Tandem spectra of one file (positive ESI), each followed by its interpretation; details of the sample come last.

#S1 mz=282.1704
[{"mz": 135.081, "int": 100} "C9H11O+", {"mz": 134.097, "int": 41} "C9H12N+", {"mz": 105.070, "int": 8} "C8H9+", {"mz": 57.070, "int": 5} "C4H9+", {"mz": 211.137, "int": 4}, {"mz": 241.046, "int": 4}]
Call: Tentative composition C15H24NO4+. (p = 0.51). RT 7.5 min.

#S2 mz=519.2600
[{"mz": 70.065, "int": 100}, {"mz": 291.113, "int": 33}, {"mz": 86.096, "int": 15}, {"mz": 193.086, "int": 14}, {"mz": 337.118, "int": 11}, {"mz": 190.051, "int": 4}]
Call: Small ions: 86.096 C5H12N+, 70.065 C4H8N+. Possible markers: 70.065 (proline immonium). Tentative formulas, best first: C29H35N4O5+ (score 0.15, explains 89%). RT 7.5 min.

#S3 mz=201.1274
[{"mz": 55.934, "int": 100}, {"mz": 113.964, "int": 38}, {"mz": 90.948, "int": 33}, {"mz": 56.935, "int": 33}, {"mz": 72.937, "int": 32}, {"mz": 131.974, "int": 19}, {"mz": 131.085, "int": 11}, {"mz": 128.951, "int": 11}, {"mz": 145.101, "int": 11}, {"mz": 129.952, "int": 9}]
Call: The ion is C14H17O+. Possibly formed in the source. Much of the strong signal is not assigned to this ion. RT 7.8 min.

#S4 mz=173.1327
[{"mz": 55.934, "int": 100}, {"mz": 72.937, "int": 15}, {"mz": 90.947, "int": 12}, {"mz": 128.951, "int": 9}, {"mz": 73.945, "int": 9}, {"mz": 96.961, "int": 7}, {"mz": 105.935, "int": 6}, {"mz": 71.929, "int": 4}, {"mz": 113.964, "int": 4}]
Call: Likely inorganic or metal-containing ion. (p = 0.80). RT 7.8 min.

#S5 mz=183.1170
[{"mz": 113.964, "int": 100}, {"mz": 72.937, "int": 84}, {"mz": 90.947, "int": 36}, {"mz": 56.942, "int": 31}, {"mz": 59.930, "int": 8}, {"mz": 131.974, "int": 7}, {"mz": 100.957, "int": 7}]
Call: The ion is C14H15+. Possibly formed in the source. Much of the strong signal is not assigned to this ion. RT 7.8 min.

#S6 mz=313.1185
[{"mz": 121.065, "int": 100} "C8H9O+", {"mz": 106.028, "int": 64} "C6H4NO+", {"mz": 124.039, "int": 64} "C6H6NO2+", {"mz": 149.060, "int": 51} "C9H9O2+", {"mz": 79.041, "int": 45} "C5H5N+•", {"mz": 135.044, "int": 10} "C8H7O2+", {"mz": 111.031, "int": 9}, {"mz": 190.086, "int": 7} "C11H12NO2+", {"mz": 105.045, "int": 6} "C6H5N2+", {"mz": 78.034, "int": 6} "C5H4N+"]
Call: Ion C17H17N2O4+, likely [M+H]+ of C17H16N2O4; structure open. (p = 0.81). RT 7.8 min.

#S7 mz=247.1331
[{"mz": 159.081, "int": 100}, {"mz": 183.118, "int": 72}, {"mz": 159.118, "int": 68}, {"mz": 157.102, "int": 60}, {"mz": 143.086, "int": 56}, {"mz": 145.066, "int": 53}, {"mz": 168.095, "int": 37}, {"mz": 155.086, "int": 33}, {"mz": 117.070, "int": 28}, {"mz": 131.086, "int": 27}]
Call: The ion is C15H19O3+. This ion alone may not settle the call. RT 7.9 min.

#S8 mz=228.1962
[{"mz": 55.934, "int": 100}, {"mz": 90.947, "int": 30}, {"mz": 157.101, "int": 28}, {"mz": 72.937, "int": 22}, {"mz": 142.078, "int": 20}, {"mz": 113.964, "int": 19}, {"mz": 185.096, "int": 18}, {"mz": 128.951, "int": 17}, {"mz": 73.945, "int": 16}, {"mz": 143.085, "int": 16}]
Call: Tentative composition C13H26NO2+. Much of the strong signal is not assigned to this ion. RT 8.0 min.

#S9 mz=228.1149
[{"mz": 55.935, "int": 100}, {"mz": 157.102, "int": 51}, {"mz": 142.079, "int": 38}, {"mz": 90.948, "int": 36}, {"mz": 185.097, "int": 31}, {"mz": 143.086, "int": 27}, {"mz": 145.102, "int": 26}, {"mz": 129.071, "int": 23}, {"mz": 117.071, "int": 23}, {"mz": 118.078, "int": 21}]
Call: No annotation. RT 8.0 min.

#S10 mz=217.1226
[{"mz": 156.094, "int": 100}, {"mz": 119.086, "int": 91} "C9H11+ (loss of C5H6O2)", {"mz": 143.086, "int": 78}, {"mz": 105.070, "int": 71} "C8H9+", {"mz": 171.118, "int": 65}, {"mz": 91.054, "int": 49} "C7H7+", {"mz": 133.102, "int": 37} "C10H13+ (loss of C4H4O2)", {"mz": 129.071, "int": 35}, {"mz": 95.049, "int": 30} "C6H7O+", {"mz": 55.054, "int": 29} "C4H7+"]
Call: The ion is C14H17O2+. A better scan would help confirm this. (p = 0.98). RT 8.0 min.

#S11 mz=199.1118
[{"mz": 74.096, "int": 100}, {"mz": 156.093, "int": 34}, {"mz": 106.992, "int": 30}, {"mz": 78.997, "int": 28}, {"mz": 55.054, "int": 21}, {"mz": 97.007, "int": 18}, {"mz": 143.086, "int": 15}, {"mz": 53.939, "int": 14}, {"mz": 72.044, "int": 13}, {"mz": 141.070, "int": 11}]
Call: The ion is C14H15O+. This ion alone may not settle the call. Much of the strong signal is not assigned to this ion. RT 8.1 min.

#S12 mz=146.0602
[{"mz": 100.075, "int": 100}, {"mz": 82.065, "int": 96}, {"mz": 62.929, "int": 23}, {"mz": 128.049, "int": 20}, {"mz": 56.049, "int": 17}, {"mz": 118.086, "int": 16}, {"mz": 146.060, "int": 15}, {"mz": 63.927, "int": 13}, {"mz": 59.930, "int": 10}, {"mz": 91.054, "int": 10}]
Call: The ion is C9H8NO+. Much of the strong signal is not assigned to this ion. RT 8.1 min.

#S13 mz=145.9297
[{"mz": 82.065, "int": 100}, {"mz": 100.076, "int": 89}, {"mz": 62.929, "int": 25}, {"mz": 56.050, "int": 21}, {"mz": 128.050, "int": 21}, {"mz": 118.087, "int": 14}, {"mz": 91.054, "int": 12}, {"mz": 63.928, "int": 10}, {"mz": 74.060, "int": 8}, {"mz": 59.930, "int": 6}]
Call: No confident match or formula. RT 8.1 min.

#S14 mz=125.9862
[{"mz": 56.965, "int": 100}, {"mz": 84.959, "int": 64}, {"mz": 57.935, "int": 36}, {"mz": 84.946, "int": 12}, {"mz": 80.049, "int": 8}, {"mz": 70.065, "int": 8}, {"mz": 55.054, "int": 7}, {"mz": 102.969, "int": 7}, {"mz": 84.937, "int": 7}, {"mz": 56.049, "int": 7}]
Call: Likely inorganic or metal-containing ion. (p = 0.80). RT 8.2 min.

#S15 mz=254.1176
[{"mz": 105.033, "int": 100} "C7H5O+", {"mz": 106.037, "int": 73}, {"mz": 106.029, "int": 14} "C6H4NO+", {"mz": 95.049, "int": 13} "C6H7O+", {"mz": 96.052, "int": 6}, {"mz": 121.065, "int": 6} "C8H9O+"]
Call: Tentative composition C16H16NO2+. (p = 0.65). RT 8.2 min.

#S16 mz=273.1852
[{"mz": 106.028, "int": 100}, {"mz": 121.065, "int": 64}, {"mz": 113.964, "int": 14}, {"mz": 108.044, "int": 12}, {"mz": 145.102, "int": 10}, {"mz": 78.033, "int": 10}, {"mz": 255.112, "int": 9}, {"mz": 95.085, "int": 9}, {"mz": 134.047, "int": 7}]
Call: The ion is C18H25O2+. This ion alone may not settle the call. Much of the strong signal is not assigned to this ion. RT 8.3 min.

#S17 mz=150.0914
[{"mz": 67.935, "int": 100}, {"mz": 91.054, "int": 52} "C7H7+ (loss of C2H5NO)", {"mz": 121.065, "int": 40} "C8H9O+ (loss of CH3N)", {"mz": 118.065, "int": 35} "C8H8N+ (loss of CH4O)", {"mz": 119.073, "int": 15} "C8H9N+•", {"mz": 93.070, "int": 12} "C7H9+ (loss of C2H3NO)", {"mz": 108.057, "int": 11} "C7H8O+•", {"mz": 135.068, "int": 10} "C8H9NO+•", {"mz": 72.937, "int": 10}, {"mz": 103.054, "int": 8} "C8H7+ (loss of CH5NO)"]
Call: The ion is C9H12NO+. (p = 1.00). RT 8.3 min.

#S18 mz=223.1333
[{"mz": 57.070, "int": 100} "C4H9+", {"mz": 81.070, "int": 27} "C6H9+", {"mz": 97.065, "int": 14} "C6H9O+", {"mz": 69.069, "int": 10} "C5H9+", {"mz": 149.059, "int": 8} "C9H9O2+ (loss of C4H10O)", {"mz": 107.085, "int": 8} "C8H11+", {"mz": 68.997, "int": 7} "C3HO2+", {"mz": 79.054, "int": 7} "C6H7+", {"mz": 64.081, "int": 5}]
Call: Ion C13H19O3+, likely [M+H]+ of C13H18O3; structure open. (p = 0.84). RT 8.5 min.

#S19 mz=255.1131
[{"mz": 106.029, "int": 100} "C6H4NO+", {"mz": 121.065, "int": 40} "C8H9O+", {"mz": 109.101, "int": 28}, {"mz": 57.070, "int": 21} "C4H9+", {"mz": 78.034, "int": 15} "C5H4N+", {"mz": 96.044, "int": 11} "C5H6NO+", {"mz": 95.085, "int": 9} "C7H11+", {"mz": 149.132, "int": 9}, {"mz": 151.148, "int": 9}, {"mz": 111.080, "int": 8} "C7H11O+"]
Call: Ion C15H15N2O2+, likely [M+H]+ of C15H14N2O2; structure open. (p = 0.77). RT 8.8 min.
Candidates for C15H14N2O2 [M+H]+, with the chance of each: N-[(Z)-2-(4-methoxyphenyl)ethenyl]pyridine-3-carboxamide, COc1ccc(C=CNC(=O)c2cccnc2)cc1: 0.07; N-[2-(4-methylphenyl)-2-oxoethyl]pyridine-3-carboxamide, Cc1ccc(C(=O)CNC(=O)c2cccnc2)cc1: 0.03; not listed: 0.90

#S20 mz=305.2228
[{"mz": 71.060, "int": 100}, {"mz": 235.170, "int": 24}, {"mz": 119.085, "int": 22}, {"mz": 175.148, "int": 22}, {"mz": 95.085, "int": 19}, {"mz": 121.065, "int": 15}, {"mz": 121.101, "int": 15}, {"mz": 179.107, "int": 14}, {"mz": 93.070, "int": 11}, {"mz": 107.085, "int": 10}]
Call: Small ions: 121.101 C9H13+, 121.065 C8H9O+, 119.085 C9H11+, 107.085 C8H11+, 95.085 C7H11+, 93.070 C7H9+, 71.060 C3H7N2+. Tentative formulas, best first: C18H29N2O2+ (score 0.27, explains 77%). RT 9.0 min.

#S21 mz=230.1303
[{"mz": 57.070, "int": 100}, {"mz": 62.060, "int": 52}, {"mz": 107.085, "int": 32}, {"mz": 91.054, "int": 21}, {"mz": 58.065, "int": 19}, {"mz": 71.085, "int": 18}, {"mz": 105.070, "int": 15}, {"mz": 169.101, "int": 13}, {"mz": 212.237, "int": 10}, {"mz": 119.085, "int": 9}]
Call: Small ions: 169.101 C13H13+, 119.085 C9H11+, 107.085 C8H11+, 105.070 C8H9+, 91.054 C7H7+, 71.085 C5H11+, 62.060 C2H8NO+, 58.065 C3H8N+, 57.070 C4H9+. Possible markers: 91.054 (benzyl or tropylium). RT 9.0 min.

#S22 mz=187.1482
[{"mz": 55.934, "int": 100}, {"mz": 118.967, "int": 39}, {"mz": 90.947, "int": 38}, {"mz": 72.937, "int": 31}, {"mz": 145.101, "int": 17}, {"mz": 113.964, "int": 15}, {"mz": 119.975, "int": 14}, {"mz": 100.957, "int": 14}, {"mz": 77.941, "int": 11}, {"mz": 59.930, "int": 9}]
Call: Tentative composition C14H19+. This spectrum alone may not be enough to confirm it. Much of the strong signal is not assigned to this ion. RT 9.1 min.

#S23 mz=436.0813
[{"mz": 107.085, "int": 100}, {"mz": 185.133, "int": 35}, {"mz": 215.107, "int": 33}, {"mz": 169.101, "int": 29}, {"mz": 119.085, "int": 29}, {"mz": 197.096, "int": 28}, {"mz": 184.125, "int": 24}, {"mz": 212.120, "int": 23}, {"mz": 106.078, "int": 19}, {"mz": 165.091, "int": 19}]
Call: Tentative formulas, best first: C18H18N3O8S+ (score 0.83, explains 95%). The first would be C18H17N3O8S as [M+H]+. Under C18H18N3O8S+: main product ions: 215.107 C14H15O2+, 197.096 C14H13O+, 169.101 C13H13+, 165.091 C10H13O2+, 119.085 C9H11+, 107.085 C8H11+. RT 9.1 min.

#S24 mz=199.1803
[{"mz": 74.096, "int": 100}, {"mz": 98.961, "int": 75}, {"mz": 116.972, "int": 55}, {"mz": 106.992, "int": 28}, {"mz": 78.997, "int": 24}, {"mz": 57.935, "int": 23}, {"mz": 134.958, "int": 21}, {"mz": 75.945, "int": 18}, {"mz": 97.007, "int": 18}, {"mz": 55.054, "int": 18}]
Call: Tentative composition C11H23N2O+. Much of the strong signal is not assigned to this ion. RT 9.1 min.

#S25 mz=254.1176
[{"mz": 105.033, "int": 100} "C7H5O+", {"mz": 106.037, "int": 72}, {"mz": 106.029, "int": 20} "C6H4NO+", {"mz": 95.049, "int": 11} "C6H7O+", {"mz": 121.065, "int": 7} "C8H9O+", {"mz": 96.052, "int": 6}]
Call: Tentative composition C16H16NO2+. (p = 0.65). RT 9.2 min.

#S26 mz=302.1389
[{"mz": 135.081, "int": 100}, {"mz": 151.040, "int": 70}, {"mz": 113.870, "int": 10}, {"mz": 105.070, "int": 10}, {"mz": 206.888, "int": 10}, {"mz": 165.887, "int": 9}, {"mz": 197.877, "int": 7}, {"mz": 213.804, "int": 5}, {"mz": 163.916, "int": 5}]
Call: Tentative composition C17H20NO4+. RT 9.5 min.

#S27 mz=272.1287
[{"mz": 135.080, "int": 100} "C9H11O+", {"mz": 121.028, "int": 54} "C7H5O2+", {"mz": 58.065, "int": 21} "C3H8N+", {"mz": 104.070, "int": 19} "C4H10NO2+", {"mz": 57.070, "int": 15} "C4H9+", {"mz": 105.070, "int": 12} "C8H9+", {"mz": 108.081, "int": 10} "C7H10N+", {"mz": 109.084, "int": 8}, {"mz": 214.108, "int": 8}, {"mz": 227.125, "int": 7}]
Call: Ion C16H18NO3+, likely [M+H]+ of C16H17NO3; structure open. (p = 0.82). RT 9.5 min.
Candidates for C16H17NO3 [M+H]+, with the chance of each: 4-hydroxy-N-[2-(4-methoxyphenyl)ethyl]benzamide, COc1ccc(CCNC(=O)c2ccc(O)cc2)cc1: 0.11; 3-(furan-2-yl)-N-[2-(4-methoxyphenyl)ethyl]prop-2-enamide, COc1ccc(CCNC(=O)C=Cc2ccco2)cc1: 0.09; COc1ccc(CCNC(=O)c2ccccc2O)cc1: 0.06; not listed: 0.74

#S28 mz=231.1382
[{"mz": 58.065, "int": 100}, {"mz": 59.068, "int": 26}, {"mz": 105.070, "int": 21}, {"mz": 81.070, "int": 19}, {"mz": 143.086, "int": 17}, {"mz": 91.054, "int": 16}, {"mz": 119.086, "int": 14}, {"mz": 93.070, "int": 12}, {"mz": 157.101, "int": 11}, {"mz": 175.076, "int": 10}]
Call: The ion is C15H19O2+. Much of the strong signal is not assigned to this ion. RT 9.7 min.

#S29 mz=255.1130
[{"mz": 106.029, "int": 100} "C6H4NO+", {"mz": 121.065, "int": 53} "C8H9O+", {"mz": 96.044, "int": 17} "C5H6NO+", {"mz": 78.034, "int": 14} "C5H4N+", {"mz": 105.033, "int": 10} "C7H5O+", {"mz": 79.041, "int": 7}, {"mz": 108.044, "int": 7} "C6H6NO+", {"mz": 134.060, "int": 6} "C8H8NO+", {"mz": 134.048, "int": 5}, {"mz": 149.083, "int": 5}]
Call: Tentatively COc1ccc(C(O)CNC(=O)c2cccnc2)cc1 or a related isomer (C15H16N2O3, [M+H-H2O]+). (p = 0.52). RT 9.9 min.
Candidates, with the chance of each: COc1ccc(C(O)CNC(=O)c2cccnc2)cc1 as [M+H-H2O]+: 0.41; N-[(Z)-2-(4-methoxyphenyl)ethenyl]pyridine-3-carboxamide, COc1ccc(C=CNC(=O)c2cccnc2)cc1 as [M+H]+: 0.07; not listed: 0.52

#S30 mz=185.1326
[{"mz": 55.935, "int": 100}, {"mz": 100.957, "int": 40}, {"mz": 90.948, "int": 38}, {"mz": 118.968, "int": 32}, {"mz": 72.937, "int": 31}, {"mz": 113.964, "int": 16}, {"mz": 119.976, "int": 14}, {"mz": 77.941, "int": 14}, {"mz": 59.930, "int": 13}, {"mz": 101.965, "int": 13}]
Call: The ion is C14H17+. This ion alone may not settle the call. Much of the strong signal is not assigned to this ion. RT 10.1 min.

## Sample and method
Species: Piper
Instrument: Orbitrap ID-X
Study design: Twenty-seven Piper species were profiled by untargeted LC-HRMS to survey their chemistry, especially alkaloids. Leaf extracts were analysed in data-dependent acquisition mode. Each run is a different species.
Preparation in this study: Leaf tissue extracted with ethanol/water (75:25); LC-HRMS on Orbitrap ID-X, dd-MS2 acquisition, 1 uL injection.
Extract: ethanol/water 75:25
Material: leaf
Method: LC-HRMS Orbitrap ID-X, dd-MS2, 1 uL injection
Study: Piper Plants LC-HRMS Screening
